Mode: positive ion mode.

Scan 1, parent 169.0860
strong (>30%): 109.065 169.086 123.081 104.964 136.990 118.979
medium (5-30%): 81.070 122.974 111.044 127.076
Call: Neutral losses: C2H2O to 127.076, CH2O2 to 123.081, C2H4O2 to 109.065. By mass alone: 127.076 C7H11O2+, 123.081 C8H11O+, 111.044 C6H7O2+, 109.065 C7H9O+, 81.070 C6H9+. Formula: undetermined. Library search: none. It comes off at 11.6 min.

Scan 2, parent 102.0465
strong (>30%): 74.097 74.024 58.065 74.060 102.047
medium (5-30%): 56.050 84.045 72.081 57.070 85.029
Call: Formula: undetermined. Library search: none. It comes off at 11.6 min.

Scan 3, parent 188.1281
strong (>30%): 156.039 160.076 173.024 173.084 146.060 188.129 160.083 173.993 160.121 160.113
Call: The ion is C9H18NO3+. This scan alone may not settle the call. It comes off at 11.6 min.

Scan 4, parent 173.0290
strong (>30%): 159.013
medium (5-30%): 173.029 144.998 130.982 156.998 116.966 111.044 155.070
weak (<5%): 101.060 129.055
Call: Formula: undetermined. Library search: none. It comes off at 11.7 min.

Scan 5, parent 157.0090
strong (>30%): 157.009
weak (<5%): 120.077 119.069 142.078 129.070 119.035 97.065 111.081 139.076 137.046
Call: Formula: undetermined. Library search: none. It comes off at 11.7 min.

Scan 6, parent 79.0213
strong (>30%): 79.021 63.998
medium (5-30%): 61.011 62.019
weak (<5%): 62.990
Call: [M+H]+ of C2H6OS: Dimethyl sulfoxide, C[S+](C)[O-]. Estimated probability 0.90. It comes off at 11.7 min.
Chance of each structure for C2H6OS [M+H]+: Dimethyl sulfoxide, C[S+](C)[O-] (0.90); none of these (0.10)
Peak formulas, by exact mass: 61.011 C2H5S+ (H2O lost); 79.021 C2H7OS+ (precursor)

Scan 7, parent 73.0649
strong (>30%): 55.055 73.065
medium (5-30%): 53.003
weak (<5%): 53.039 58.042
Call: C4H9O+; most likely C4H8O as [M+H]+. No structure assigned. Likely class: Organooxygen compounds. Estimated probability 0.95. It comes off at 11.7 min.
Chance of each structure for C4H8O [M+H]+: Butanone, CCC(C)=O (0.47); 2-methylpropanal, CC(C)C=O (0.11); none of these (0.42)
Peak formulas, by exact mass: 55.055 C4H7+ (H2O lost); 73.065 C4H9O+ (precursor)

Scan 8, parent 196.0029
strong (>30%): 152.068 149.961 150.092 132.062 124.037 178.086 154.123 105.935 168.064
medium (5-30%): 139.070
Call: Likely iron adduct ion: FeC4H12O5+. This scan alone may not settle the call. Estimated probability 0.95. It comes off at 11.7 min.

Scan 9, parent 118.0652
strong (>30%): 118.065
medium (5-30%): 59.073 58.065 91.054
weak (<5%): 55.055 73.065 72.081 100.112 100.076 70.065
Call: The ion is C8H8N+. It comes off at 11.7 min.

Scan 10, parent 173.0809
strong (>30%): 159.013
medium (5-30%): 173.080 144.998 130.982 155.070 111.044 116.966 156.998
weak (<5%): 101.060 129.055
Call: The ion is C8H13O4+. Possibly formed in the source. Much of the strong signal is not assigned to this ion. It comes off at 11.8 min.

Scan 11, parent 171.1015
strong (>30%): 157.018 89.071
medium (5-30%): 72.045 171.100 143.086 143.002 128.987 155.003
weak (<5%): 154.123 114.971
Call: The ion is C9H15O3+. This scan alone may not settle the call. Much of the strong signal is not assigned to this ion. It comes off at 11.8 min.

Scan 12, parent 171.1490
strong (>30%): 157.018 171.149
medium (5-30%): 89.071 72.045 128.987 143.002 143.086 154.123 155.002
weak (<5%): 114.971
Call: Best ion formula, uncertain: C9H19N2O+. It comes off at 11.8 min.

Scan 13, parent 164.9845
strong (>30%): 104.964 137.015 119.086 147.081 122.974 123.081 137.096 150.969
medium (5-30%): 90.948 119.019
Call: Likely iron adduct ion: FeC3H9O4+. This scan alone may not settle the call. Estimated probability 0.95. It comes off at 11.8 min.

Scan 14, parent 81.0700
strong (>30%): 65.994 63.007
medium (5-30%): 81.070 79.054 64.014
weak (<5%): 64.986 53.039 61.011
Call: The ion is C6H9+. Possibly formed in the source. It comes off at 11.8 min.

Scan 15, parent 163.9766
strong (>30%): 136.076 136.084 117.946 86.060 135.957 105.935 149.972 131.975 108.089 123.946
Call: Likely inorganic or metal-containing ion. Estimated probability 0.80. It comes off at 11.8 min.

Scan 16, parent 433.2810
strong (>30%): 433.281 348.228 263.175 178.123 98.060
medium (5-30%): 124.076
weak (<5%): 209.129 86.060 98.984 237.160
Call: Likely O=C1CCCN1CCC(CC(CCN1CCCC1=O)N1CCCC1=O)N1CCCC1=O (C23H36N4O4, [M+H]+). Estimated probability 0.70. It comes off at 11.8 min.
Chance of each structure for C23H36N4O4 [M+H]+: O=C1CCCN1CCC(CC(CCN1CCCC1=O)N1CCCC1=O)N1CCCC1=O (0.70); none of these (0.30)
Peak formulas, by exact mass: 98.060 C5H8NO+ (piece *CN1CCCC1=O); 124.076 C7H10NO+; 178.123 C11H16NO+; 209.129 C11H17N2O2+ (piece *C(CCN1CCCC1=O)N1CCCC1=O); 263.175 C15H23N2O2+; 348.228 C19H30N3O3+ (C4H7NO lost); 433.281 C23H37N4O4+ (precursor)

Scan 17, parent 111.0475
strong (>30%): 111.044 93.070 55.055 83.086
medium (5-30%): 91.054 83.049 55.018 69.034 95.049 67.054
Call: Formula: undetermined. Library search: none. It comes off at 11.8 min.

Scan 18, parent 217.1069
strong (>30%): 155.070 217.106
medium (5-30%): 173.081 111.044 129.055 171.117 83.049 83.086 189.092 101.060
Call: [M+H]+ of C10H16O5; a weak lead is Lactone G (AA-DEG), O=C1CCCCC(=O)OCCOCCO1 or something close to it. Estimated probability 0.60. It comes off at 11.8 min.
Chance of each structure for C10H16O5 [M+H]+: Lactone G (AA-DEG), O=C1CCCCC(=O)OCCOCCO1 (0.46); none of these (0.54)
Peak formulas, by exact mass: 83.049 C5H7O+; 83.086 C6H11+; 101.060 C5H9O2+; 111.044 C6H7O2+; 129.055 C6H9O3+ (C4H8O2 lost); 155.070 C8H11O3+ (C2H6O2 lost); 173.081 C8H13O4+ (C2H4O lost); 217.106 C10H17O5+ (precursor)

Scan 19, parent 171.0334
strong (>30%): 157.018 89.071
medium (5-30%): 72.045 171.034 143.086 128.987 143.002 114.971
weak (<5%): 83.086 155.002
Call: Likely calcium adduct ion: CaC7H10NNa+. Estimated probability 0.72. It comes off at 11.8 min.

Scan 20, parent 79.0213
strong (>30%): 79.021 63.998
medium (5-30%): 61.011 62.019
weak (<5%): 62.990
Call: [M+H]+ of C2H6OS: Dimethyl sulfoxide, C[S+](C)[O-]. Estimated probability 0.90. It comes off at 11.8 min.
Chance of each structure for C2H6OS [M+H]+: Dimethyl sulfoxide, C[S+](C)[O-] (0.90); none of these (0.10)
Peak formulas, by exact mass: 61.011 C2H5S+ (H2O lost); 79.021 C2H7OS+ (precursor)

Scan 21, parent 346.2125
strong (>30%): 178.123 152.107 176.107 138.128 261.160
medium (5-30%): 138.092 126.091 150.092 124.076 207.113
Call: Formula candidates: C19H28N3O3+, score 0.71. The first would be C19H27N3O3 as [M+H]+. Assuming C19H28N3O3+: assigned ions: 261.160 C15H21N2O2+, 207.113 C11H15N2O2+, 178.123 C11H16NO+, 176.107 C11H14NO+, 152.107 C9H14NO+, 150.092 C9H12NO+, 138.128 C9H16N+, 138.092 C8H12NO+, 126.091 C7H12NO+, 124.076 C7H10NO+. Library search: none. It comes off at 11.9 min.

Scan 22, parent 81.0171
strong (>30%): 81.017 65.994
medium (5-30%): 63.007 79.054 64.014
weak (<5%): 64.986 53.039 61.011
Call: Neutral losses: H2O to 63.007. Formula: undetermined. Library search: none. It comes off at 11.9 min.

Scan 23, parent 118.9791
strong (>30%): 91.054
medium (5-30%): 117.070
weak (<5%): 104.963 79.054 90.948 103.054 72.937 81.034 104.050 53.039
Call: Formula: undetermined. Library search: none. It comes off at 11.9 min.

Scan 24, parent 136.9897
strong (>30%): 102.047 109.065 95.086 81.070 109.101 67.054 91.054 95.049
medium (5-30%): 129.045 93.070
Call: Formula: undetermined. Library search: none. It comes off at 11.9 min.

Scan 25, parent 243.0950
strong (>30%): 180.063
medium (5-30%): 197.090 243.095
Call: [M+H]+ of C8H13F3N2O3; best candidate, uncertain: N(6)-trifluoroacetyl-lysine, NC(CCCCNC(=O)C(F)(F)F)C(=O)O. Likely class: Carboxylic acids and derivatives. Estimated probability 0.64. It comes off at 11.9 min.
Chance of each structure for C8H13F3N2O3 [M+H]+: N(6)-trifluoroacetyl-lysine, NC(CCCCNC(=O)C(F)(F)F)C(=O)O (0.64); none of these (0.36)
Peak formulas, by exact mass: 180.063 C7H9F3NO+ (CH5NO2 lost); 197.090 C7H12F3N2O+ (CH2O2 lost); 243.095 C8H14F3N2O3+ (precursor)

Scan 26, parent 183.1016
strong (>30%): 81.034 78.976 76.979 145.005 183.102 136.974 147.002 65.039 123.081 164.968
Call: C10H15O3+; most likely C10H14O3 as [M+H]+. No structure assigned. It comes off at 11.9 min.

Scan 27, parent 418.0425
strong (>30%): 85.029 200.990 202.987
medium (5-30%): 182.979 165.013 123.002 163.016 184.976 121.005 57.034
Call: By mass alone: 85.029 C4H5O2+, 57.034 C3H5O+. Formula: undetermined. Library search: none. It comes off at 11.9 min.

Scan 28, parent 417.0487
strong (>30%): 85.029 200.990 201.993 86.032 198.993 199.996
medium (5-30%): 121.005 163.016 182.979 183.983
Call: By mass alone: 85.029 C4H5O2+. Formula: undetermined. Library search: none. It comes off at 11.9 min.

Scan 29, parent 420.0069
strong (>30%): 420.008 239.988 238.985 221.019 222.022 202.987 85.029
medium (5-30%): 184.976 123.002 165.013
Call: Likely Sucralose, OCC1OC(OC2(CCl)OC(CCl)C(O)C2O)C(O)C(O)C1Cl or a close isomer (C12H19Cl3O8, [M+Na]+). Likely class: Organooxygen compounds. What was isolated is the M+1 isotope of that ion. Estimated probability 0.71. It comes off at 12.0 min.

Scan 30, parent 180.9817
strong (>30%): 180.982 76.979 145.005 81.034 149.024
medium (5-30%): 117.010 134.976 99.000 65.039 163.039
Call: Best ion formula, uncertain: C6H7Cl2O2+. Estimated probability 0.77. It comes off at 12.0 min.
Chance of each structure for C6H6Cl2O2 [M+H]+: 1,6-dichlorohex-3-ene-2,5-dione, O=C(C=CC(=O)CCl)CCl (0.36); 4-chlorobut-2-ynyl 2-chloroacetate, O=C(CCl)OCC#CCCl (0.04); 4-(chloromethyl)-3-(chloromethylidene)oxolan-2-one, O=C1OCC(CCl)C1=CCl (0.03); none of these (0.57)
Peak formulas, by exact mass: 65.039 C5H5+; 76.979 C2H2ClO+; 81.034 C5H5O+ (CH2Cl2O lost); 99.000 C5H4Cl+ (CH3ClO2 lost); 117.010 C5H6ClO+ (CHClO lost); 134.976 C5H5Cl2+ (CH2O2 lost); 145.005 C6H6ClO2+ (HCl lost); 180.982 C6H7Cl2O2+ (precursor)

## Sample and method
Instrument: Q Exactive HF
Setting: river, Luxembourg monitoring
Material: river surface water
Method: LC-HRMS Q Exactive HF, positive mode
Extract: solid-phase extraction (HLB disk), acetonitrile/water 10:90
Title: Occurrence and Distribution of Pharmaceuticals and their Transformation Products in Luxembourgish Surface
